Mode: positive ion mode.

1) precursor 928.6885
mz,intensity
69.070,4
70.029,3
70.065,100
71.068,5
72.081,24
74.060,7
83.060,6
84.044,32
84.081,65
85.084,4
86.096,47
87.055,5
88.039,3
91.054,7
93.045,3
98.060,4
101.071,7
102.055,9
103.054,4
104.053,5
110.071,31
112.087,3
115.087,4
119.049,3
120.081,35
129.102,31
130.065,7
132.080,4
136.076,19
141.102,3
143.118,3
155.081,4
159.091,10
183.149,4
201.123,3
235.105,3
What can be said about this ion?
Fragments with one fitting formula: 159.091 C10H11N2+, 136.076 C8H10NO+, 130.065 C9H8N+, 129.102 C6H13N2O+, 120.081 C8H10N+, 110.071 C5H8N3+, 102.055 C4H8NO2+, 101.071 C4H9N2O+, 91.054 C7H7+, 87.055 C3H7N2O+, 86.096 C5H12N+, 84.081 C5H10N+, 84.044 C4H6NO+, 83.060 C4H7N2+, 74.060 C3H8NO+, 72.081 C4H10N+, 70.065 C4H8N+. Possible markers: 136.076 (tyrosine immonium), 120.081 (phenylalanine immonium), 110.071 (histidine immonium). Elutes at 2.5 min.

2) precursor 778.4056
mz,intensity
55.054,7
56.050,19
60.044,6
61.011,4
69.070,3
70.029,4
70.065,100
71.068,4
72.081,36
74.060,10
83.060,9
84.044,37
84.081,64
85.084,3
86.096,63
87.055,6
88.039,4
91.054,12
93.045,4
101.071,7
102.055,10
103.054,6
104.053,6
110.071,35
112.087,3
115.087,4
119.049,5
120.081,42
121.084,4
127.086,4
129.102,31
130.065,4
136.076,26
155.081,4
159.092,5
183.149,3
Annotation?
Fragments with one fitting formula: 136.076 C8H10NO+, 129.102 C6H13N2O+, 120.081 C8H10N+, 110.071 C5H8N3+, 103.054 C8H7+, 102.055 C4H8NO2+, 101.071 C4H9N2O+, 91.054 C7H7+, 87.055 C3H7N2O+, 86.096 C5H12N+, 84.081 C5H10N+, 84.044 C4H6NO+, 83.060 C4H7N2+, 74.060 C3H8NO+, 72.081 C4H10N+, 70.065 C4H8N+, 60.044 C2H6NO+, 56.050 C3H6N+, 55.054 C4H7+. Possible markers: 136.076 (tyrosine immonium), 120.081 (phenylalanine immonium), 110.071 (histidine immonium). Elutes at 2.5 min.

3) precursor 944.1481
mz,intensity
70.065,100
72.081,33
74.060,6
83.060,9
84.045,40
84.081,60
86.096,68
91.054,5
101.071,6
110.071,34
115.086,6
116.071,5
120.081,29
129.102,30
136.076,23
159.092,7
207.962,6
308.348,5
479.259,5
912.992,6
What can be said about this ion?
Fragments with one fitting formula: 159.092 C10H11N2+, 136.076 C8H10NO+, 129.102 C6H13N2O+, 120.081 C8H10N+, 115.086 C5H11N2O+, 110.071 C5H8N3+, 101.071 C4H9N2O+, 91.054 C7H7+, 86.096 C5H12N+, 84.081 C5H10N+, 84.045 C4H6NO+, 83.060 C4H7N2+, 74.060 C3H8NO+, 72.081 C4H10N+, 70.065 C4H8N+. Possible markers: 136.076 (tyrosine immonium), 120.081 (phenylalanine immonium), 110.071 (histidine immonium). Elutes at 5.8 min.

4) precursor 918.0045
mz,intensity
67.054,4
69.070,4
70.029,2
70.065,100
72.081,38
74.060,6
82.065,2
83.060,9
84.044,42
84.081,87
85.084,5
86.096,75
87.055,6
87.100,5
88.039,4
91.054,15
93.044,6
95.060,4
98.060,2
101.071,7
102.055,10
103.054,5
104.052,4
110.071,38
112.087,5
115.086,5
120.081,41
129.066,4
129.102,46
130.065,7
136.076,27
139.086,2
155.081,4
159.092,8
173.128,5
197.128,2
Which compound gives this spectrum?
Fragments with one fitting formula: 159.092 C10H11N2+, 136.076 C8H10NO+, 130.065 C9H8N+, 129.102 C6H13N2O+, 120.081 C8H10N+, 112.087 C5H10N3+, 110.071 C5H8N3+, 102.055 C4H8NO2+, 101.071 C4H9N2O+, 93.044 C5H5N2+, 91.054 C7H7+, 87.055 C3H7N2O+, 86.096 C5H12N+, 84.081 C5H10N+, 84.044 C4H6NO+, 83.060 C4H7N2+, 74.060 C3H8NO+, 72.081 C4H10N+, 70.065 C4H8N+. Possible markers: 136.076 (tyrosine immonium), 120.081 (phenylalanine immonium), 110.071 (histidine immonium). Elutes at 6.0 min.

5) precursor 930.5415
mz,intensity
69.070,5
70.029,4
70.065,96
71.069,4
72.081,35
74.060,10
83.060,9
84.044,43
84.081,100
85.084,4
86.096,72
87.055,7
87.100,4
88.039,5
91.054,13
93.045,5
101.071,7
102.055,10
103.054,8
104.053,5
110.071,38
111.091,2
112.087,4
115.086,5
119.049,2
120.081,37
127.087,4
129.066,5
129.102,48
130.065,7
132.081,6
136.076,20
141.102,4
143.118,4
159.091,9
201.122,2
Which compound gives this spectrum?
Fragments with one fitting formula: 159.091 C10H11N2+, 136.076 C8H10NO+, 132.081 C9H10N+, 130.065 C9H8N+, 129.102 C6H13N2O+, 120.081 C8H10N+, 110.071 C5H8N3+, 103.054 C8H7+, 102.055 C4H8NO2+, 101.071 C4H9N2O+, 91.054 C7H7+, 88.039 C3H6NO2+, 87.055 C3H7N2O+, 86.096 C5H12N+, 84.081 C5H10N+, 84.044 C4H6NO+, 83.060 C4H7N2+, 74.060 C3H8NO+, 72.081 C4H10N+, 70.065 C4H8N+. Possible markers: 136.076 (tyrosine immonium), 120.081 (phenylalanine immonium), 110.071 (histidine immonium). Elutes at 6.0 min.

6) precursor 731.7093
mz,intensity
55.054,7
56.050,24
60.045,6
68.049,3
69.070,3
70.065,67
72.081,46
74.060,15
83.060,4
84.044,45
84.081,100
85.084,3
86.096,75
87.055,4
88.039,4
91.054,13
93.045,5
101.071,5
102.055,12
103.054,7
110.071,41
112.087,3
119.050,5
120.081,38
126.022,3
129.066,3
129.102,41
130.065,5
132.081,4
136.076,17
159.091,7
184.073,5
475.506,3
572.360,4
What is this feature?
Fragments with one fitting formula: 159.091 C10H11N2+, 136.076 C8H10NO+, 130.065 C9H8N+, 129.102 C6H13N2O+, 120.081 C8H10N+, 110.071 C5H8N3+, 103.054 C8H7+, 102.055 C4H8NO2+, 91.054 C7H7+, 86.096 C5H12N+, 84.081 C5H10N+, 84.044 C4H6NO+, 74.060 C3H8NO+, 72.081 C4H10N+, 70.065 C4H8N+, 60.045 C2H6NO+, 56.050 C3H6N+, 55.054 C4H7+. Possible markers: 136.076 (tyrosine immonium), 120.081 (phenylalanine immonium), 110.071 (histidine immonium). Elutes at 6.1 min.

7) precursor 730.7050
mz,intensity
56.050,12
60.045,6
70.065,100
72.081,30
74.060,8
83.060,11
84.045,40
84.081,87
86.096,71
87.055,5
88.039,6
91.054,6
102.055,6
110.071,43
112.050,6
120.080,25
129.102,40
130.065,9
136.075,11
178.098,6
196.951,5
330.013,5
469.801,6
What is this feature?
Fragments with one fitting formula: 136.075 C8H10NO+, 130.065 C9H8N+, 120.080 C8H10N+, 102.055 C4H8NO2+, 91.054 C7H7+, 88.039 C3H6NO2+, 86.096 C5H12N+, 84.081 C5H10N+, 84.045 C4H6NO+, 74.060 C3H8NO+, 72.081 C4H10N+, 70.065 C4H8N+, 60.045 C2H6NO+, 56.050 C3H6N+. Possible markers: 120.080 (phenylalanine immonium), 86.096 (leucine or isoleucine immonium), 84.081 (lysine or pipecolate immonium). Ranked ion formulas (unconfirmed): C48H92NO3+ (score 0.64, explains 77%). Elutes at 6.1 min.

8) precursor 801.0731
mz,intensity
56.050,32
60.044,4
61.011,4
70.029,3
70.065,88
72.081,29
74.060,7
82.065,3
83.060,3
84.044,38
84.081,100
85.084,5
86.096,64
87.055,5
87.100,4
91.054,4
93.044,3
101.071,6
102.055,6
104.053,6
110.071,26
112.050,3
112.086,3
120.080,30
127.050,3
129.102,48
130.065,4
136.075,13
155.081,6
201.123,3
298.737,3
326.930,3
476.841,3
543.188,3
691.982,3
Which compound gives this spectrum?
Fragments with one fitting formula: 136.075 C8H10NO+, 129.102 C6H13N2O+, 120.080 C8H10N+, 110.071 C5H8N3+, 102.055 C4H8NO2+, 101.071 C4H9N2O+, 86.096 C5H12N+, 84.081 C5H10N+, 84.044 C4H6NO+, 74.060 C3H8NO+, 72.081 C4H10N+, 70.065 C4H8N+, 56.050 C3H6N+. Possible markers: 120.080 (phenylalanine immonium), 110.071 (histidine immonium), 86.096 (leucine or isoleucine immonium). Elutes at 6.2 min.

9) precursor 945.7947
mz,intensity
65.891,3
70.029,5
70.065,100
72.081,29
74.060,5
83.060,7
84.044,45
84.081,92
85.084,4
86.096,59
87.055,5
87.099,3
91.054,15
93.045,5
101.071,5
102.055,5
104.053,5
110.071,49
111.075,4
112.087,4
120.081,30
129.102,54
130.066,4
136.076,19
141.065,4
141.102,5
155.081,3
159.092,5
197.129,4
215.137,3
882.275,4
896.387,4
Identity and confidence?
Fragments with one fitting formula: 136.076 C8H10NO+, 129.102 C6H13N2O+, 120.081 C8H10N+, 110.071 C5H8N3+, 101.071 C4H9N2O+, 91.054 C7H7+, 86.096 C5H12N+, 84.081 C5H10N+, 84.044 C4H6NO+, 83.060 C4H7N2+, 74.060 C3H8NO+, 72.081 C4H10N+, 70.065 C4H8N+, 70.029 C3H4NO+. Possible markers: 136.076 (tyrosine immonium), 120.081 (phenylalanine immonium), 110.071 (histidine immonium). Elutes at 6.2 min.

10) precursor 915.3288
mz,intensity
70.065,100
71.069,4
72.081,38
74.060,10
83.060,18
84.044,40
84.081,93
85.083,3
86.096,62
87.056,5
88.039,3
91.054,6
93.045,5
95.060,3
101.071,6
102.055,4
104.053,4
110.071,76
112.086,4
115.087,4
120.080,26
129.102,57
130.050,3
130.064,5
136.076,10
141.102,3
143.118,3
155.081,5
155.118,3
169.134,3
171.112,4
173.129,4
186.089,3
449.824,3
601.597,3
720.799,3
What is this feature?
Fragments with one fitting formula: 136.076 C8H10NO+, 129.102 C6H13N2O+, 120.080 C8H10N+, 110.071 C5H8N3+, 101.071 C4H9N2O+, 93.045 C5H5N2+, 91.054 C7H7+, 86.096 C5H12N+, 84.081 C5H10N+, 84.044 C4H6NO+, 83.060 C4H7N2+, 74.060 C3H8NO+, 72.081 C4H10N+, 70.065 C4H8N+. Possible markers: 120.080 (phenylalanine immonium), 110.071 (histidine immonium), 86.096 (leucine or isoleucine immonium). Elutes at 6.2 min.

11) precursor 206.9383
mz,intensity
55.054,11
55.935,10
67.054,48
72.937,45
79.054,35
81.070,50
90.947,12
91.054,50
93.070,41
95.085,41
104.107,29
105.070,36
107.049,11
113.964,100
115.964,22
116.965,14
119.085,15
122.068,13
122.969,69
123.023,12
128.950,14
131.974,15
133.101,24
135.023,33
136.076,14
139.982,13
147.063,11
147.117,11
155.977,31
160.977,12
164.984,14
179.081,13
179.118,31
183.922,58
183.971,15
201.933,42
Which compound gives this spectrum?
Not annotated. Elutes at 6.7 min.

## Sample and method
Species: Mus musculus
Instrument: Q Exactive
Health: healthy
Treatment: uninfected control
Setting: jejunum
Method: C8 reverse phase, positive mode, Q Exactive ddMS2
Time: 12 days post infection
Distance from anus: 25 cm
Material: small intestine tissue
Title: Mice GIMap Small-Intestine Positive
